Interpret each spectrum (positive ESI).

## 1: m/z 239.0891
95.0496[4.2] (C6H7O+) / 99.0445[21.4] (C5H7O2+) / 107.0859[6.7] (C8H11+) / 109.0652[2.4] (C7H9O+) / 125.0963[10.1] (C8H13O+) / 153.0911[2.7] (C9H13O2+) / 182.0812[3.6] / 217.0746[4.3] / 235.0856[2.3] / 239.0889[100.0] (C10H16NaO5+ precursor)
Call: Likely formula C10H16O5 ([M+Na]+, ion C10H16NaO5+). Estimated probability 0.84. It comes off at 143 s.

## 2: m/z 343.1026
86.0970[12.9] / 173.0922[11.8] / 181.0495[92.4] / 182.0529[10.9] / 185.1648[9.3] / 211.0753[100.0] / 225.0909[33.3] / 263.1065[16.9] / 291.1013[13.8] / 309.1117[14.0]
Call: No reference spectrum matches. Tentative formulas, best first: C16H15N4O5+, score 0.08. Neutral losses: C6H10O5 to 181.0495. Fragments with one fitting formula: 173.0922 C7H13N2O3+, 86.0970 C5H12N+. It comes off at 144 s.

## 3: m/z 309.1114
211.0753[100.0] (C14H11O2+) / 212.0786[17.9] / 225.0909[35.2] (C15H13O2+) / 226.0942[6.5] / 245.0959[6.5] (C18H13O+) / 249.0905[6.9] (C17H13O2+) / 263.1065[23.8] (C18H15O2+) / 273.0904[7.0] (C19H13O2+) / 291.1010[19.6] (C19H15O3+) / 309.1151[6.1] (C19H17O4+ precursor)
Call: Tentative composition C19H17O4+. Estimated probability 0.58. It comes off at 144 s.
Chance of each structure for C19H16O4 [M+H]+: O=C1C=Cc2ccc(O)c(c2)-c2cc(ccc2O)CCC(=O)C1 (in silico), p=7% | O=C1C=CC(=O)Cc2ccc(O)c(c2)-c2cc(ccc2O)CC1 (in silico), p=4% | not listed, p=89%

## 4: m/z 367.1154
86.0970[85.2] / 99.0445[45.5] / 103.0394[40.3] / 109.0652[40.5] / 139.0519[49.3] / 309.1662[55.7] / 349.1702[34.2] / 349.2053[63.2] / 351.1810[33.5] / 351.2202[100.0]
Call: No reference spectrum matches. No formula scored well. Fragments with one fitting formula: 109.0652 C7H9O+, 103.0394 C4H7O3+, 99.0445 C5H7O2+, 86.0970 C5H12N+. It comes off at 144 s.

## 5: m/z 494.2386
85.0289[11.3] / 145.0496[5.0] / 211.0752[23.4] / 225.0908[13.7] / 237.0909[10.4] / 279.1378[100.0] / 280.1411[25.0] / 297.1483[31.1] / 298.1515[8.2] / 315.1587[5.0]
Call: Likely formula C25H32O9 ([M+NH4]+, ion C25H36NO9+). It comes off at 143 s.

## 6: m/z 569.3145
181.0497[0.6] / 187.0757[0.6] / 189.0908[1.3] (C12H13O2+) / 205.0472[1.8] / 219.1014[10.2] (C13H15O3+) / 220.1054[0.9] / 249.1119[16.5] (C14H17O4+) / 250.1150[1.8] / 267.1222[0.6] / 569.3139[100.0] (C24H50NaO13+ precursor)
Call: Likely dodecaethylene glycol, OCCOCCOCCOCCOCCOCCOCCOCCOCCOCCOCCOCCO (C24H50O13, [M+Na]+). Class: Organooxygen compounds. Another ion of the same compound would help confirm this. Estimated probability 0.78. It comes off at 147 s.

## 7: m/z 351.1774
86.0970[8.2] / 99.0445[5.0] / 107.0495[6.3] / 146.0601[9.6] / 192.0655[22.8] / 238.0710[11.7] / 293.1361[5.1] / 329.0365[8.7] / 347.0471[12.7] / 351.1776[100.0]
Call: Reads as metal adduct ion. Estimated probability 0.53. It comes off at 147 s.

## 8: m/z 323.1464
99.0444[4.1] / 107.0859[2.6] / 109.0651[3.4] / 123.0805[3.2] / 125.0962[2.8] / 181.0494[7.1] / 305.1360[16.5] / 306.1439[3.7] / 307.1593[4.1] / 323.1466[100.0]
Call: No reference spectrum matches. No formula scored well. Neutral losses: H2O to 305.1360. Fragments with one fitting formula: 109.0651 C7H9O+, 107.0859 C8H11+, 99.0444 C5H7O2+. It comes off at 146 s.

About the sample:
Organism: Homo sapiens
Mass spectrometer: Q Exactive
Preparation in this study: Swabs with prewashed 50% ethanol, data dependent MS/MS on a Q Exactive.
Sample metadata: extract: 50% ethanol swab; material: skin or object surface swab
Study: MS Group 4 Person 4.1 through 4.4
Repository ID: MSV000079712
